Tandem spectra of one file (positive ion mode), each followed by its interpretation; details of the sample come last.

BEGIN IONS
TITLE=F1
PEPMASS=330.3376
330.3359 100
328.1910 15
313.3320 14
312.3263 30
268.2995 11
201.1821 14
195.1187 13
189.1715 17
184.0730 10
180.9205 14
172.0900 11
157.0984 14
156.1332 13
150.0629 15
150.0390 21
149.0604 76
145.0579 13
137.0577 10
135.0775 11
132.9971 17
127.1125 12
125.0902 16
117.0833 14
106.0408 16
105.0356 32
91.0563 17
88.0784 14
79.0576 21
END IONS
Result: Ion formula probably C20H44NO2+. Elutes at 360 s.

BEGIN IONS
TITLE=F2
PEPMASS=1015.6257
901.6256 6
820.5564 6
710.9853 7
687.3859 6 C35H60O11P+
656.3519 7
655.3525 23
654.9243 7
654.3521 47
653.3438 100 C34H54O10P+
652.2004 6
650.2206 6
644.8653 6
635.3013 7
589.1822 6 C29H34O11P+
575.3130 6 C32H48O7P+
546.3388 6
535.4930 8
520.1942 7
463.1260 6
442.8452 6
430.3022 7
389.6749 6
386.2766 10
386.1904 6
385.2712 55
383.1650 6
336.9857 6
212.0679 6
END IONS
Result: Tentatively the lipid PI 48:10 (C57H91O13P, [M+H]+). Elutes at 469 s.

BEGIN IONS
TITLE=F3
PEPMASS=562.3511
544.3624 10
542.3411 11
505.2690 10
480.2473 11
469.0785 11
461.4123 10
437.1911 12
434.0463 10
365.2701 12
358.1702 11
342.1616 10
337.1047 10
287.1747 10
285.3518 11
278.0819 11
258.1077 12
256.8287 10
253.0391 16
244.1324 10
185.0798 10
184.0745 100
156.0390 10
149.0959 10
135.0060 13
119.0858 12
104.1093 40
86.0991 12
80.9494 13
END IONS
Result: Ion formula probably C28H53NO8P+. Elutes at 334 s.

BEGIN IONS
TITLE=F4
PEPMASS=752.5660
572.5056 38 C37H66NO3+
556.5024 30
555.5024 24
554.4952 47 C37H64NO2+
525.4908 20
394.3378 21
377.3232 23
376.3209 23 C24H42NO2+
337.0998 19
293.1132 18
292.2603 38
281.2660 36
280.2644 35 C18H34NO+
275.2400 30
274.2547 68 C19H32N+
263.2334 24
258.2284 55
257.2263 100 C19H29+
245.2205 44
216.1865 17
209.0765 18
195.0965 19
180.1832 17
179.1790 46 C13H23+
163.1476 31 C12H19+
163.1095 19
109.0995 19
95.0884 18
END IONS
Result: Ion formula probably C43H78NO9+. Elutes at 582 s.

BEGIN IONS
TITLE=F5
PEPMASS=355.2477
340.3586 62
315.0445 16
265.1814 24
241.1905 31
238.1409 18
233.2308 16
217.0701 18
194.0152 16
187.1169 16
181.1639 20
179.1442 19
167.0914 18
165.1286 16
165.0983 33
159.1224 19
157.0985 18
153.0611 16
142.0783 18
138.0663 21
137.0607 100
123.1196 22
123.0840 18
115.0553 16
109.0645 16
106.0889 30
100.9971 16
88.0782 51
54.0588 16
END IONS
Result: Ion formula probably C20H35O5+. Much of the strong signal is not assigned to this ion. Elutes at 390 s.

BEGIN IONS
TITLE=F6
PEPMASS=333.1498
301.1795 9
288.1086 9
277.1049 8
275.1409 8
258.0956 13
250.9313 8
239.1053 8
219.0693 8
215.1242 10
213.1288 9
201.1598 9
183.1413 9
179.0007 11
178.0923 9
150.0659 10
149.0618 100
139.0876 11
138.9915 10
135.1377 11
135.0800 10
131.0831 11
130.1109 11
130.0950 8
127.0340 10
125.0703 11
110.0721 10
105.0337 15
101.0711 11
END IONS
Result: Fragments with one fitting formula: 139.0876 C7H11N2O+, 101.0711 C4H9N2O+. Elutes at 192 s.

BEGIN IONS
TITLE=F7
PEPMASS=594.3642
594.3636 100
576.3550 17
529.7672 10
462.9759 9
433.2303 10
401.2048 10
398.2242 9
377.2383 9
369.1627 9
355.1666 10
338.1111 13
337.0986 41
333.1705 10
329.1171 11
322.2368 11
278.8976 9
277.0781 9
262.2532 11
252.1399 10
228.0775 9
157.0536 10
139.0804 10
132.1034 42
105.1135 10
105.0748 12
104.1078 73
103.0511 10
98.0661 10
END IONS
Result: Losses from the precursor: H2O to 576.3550. Fragments with one fitting formula: 104.1078 C5H14NO+. Often a marker: 104.1078 (choline); isomers are possible. Elutes at 308 s.

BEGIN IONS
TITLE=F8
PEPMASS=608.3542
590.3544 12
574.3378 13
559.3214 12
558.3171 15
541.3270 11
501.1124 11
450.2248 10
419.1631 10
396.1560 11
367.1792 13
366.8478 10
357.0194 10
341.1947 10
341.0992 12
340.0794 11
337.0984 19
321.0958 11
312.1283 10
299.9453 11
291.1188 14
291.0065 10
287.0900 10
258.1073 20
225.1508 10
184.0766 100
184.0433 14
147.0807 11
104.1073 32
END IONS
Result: Fragments with one fitting formula: 104.1073 C5H14NO+. Often a marker: 104.1073 (choline); isomers are possible. Elutes at 283 s.

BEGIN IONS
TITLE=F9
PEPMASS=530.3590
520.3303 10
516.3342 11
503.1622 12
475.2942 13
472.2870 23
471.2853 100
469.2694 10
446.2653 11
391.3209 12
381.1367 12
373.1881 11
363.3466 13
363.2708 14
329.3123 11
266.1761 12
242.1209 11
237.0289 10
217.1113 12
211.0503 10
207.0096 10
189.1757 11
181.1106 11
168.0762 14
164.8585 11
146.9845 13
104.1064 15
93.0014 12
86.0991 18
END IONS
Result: Losses from the precursor: C3H9N to 471.2853. Fragments with one fitting formula: 104.1064 C5H14NO+. Elutes at 405 s.

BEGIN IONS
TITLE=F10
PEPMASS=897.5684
633.3743 5
576.3216 6 C26H53NNaO7P2+
534.3507 6
520.3660 5
520.3342 5
519.3405 10
518.3178 9
499.3038 5
482.2709 5
465.2970 6
464.3156 5
463.2948 7
462.2942 12
461.2834 20
460.3791 8
460.2817 100
438.2891 8
420.2845 9
418.2503 12
417.2367 18
402.4281 5
400.2299 8
315.2809 5
313.3144 6
246.8886 5
168.0770 6
120.0834 6
104.1076 6 C5H14NO+
END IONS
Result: Ion formula probably C42H88N2NaO12P2+. Another ion of the same compound would help confirm this. Elutes at 385 s.

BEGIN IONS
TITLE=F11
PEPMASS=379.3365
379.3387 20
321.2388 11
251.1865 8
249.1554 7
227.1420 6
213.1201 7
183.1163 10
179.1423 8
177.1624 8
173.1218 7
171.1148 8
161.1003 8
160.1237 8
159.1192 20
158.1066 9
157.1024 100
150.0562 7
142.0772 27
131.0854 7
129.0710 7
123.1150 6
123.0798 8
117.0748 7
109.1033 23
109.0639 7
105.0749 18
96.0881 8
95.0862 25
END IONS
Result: Tentative formulas, best first: C28H43+, score 0.70. Under C28H43+: assigned ions: 183.1163 C14H15+, 177.1624 C13H21+, 157.1024 C12H13+, 131.0854 C10H11+, 129.0710 C10H9+, 95.0862 C7H11+. Elutes at 460 s.

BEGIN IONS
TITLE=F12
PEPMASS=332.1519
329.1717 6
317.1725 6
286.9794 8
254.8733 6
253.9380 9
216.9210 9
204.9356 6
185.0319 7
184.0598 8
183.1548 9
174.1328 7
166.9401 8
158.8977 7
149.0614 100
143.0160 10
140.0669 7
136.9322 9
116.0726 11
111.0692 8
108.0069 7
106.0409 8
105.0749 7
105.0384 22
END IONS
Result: Ion formula probably C18H22NO5+. A better scan would help confirm this. Much of the strong signal is not assigned to this ion. Elutes at 125 s.

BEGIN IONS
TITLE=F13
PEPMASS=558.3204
505.2909 12 C25H46O8P+
437.1367 12
413.0487 15
391.1043 12
377.0840 12
369.3041 11
360.1892 14
337.1059 17 C13H22O8P+
304.2365 13
284.0067 14
274.1214 11
263.1651 13 C16H23O3+
263.0006 11
251.1673 11
221.0891 11
217.9702 15
203.1097 12
184.0748 100
174.9651 11 CH4O8P+
173.1320 11 C13H17+
164.9247 13
157.1010 11 C12H13+
136.1145 12
125.0024 11
105.1135 15
104.1075 18 C5H14NO+
86.0972 13 C5H12N+
77.1114 12
END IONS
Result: Ion C28H49NO8P+, likely [M+H]+ of C28H48NO8P; structure open. Elutes at 314 s.

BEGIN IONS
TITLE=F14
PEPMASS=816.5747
816.5696 33 C44H83NO10P+ (precursor)
814.6231 13
813.5795 11
812.5422 11
800.5685 17
798.5713 12
760.6510 11
661.4525 10
639.2798 10
618.4241 11
510.2951 11
504.3403 12
489.2545 11
478.2850 10
474.1078 12
469.2036 11
421.2910 13 C32H37+
381.1912 11 C20H29O7+
375.2417 10
372.8658 12
337.2852 15 C18H42O3P+
325.0589 12
302.7479 16
285.2043 12 C16H29O4+
184.0750 100 C12H10NO+
168.0438 13 C11H6NO+
153.1253 11
104.1073 11 C5H14NO+
END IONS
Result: Tentatively the lipid PC 36:3;O2 (C44H82NO10P, [M+H]+). Elutes at 486 s.

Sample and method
Organism: Porites
Instrument: maXis
Study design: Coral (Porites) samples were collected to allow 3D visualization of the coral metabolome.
Material: coral tissue
Data set: 3D Coral Metabolomics
Tags: coral
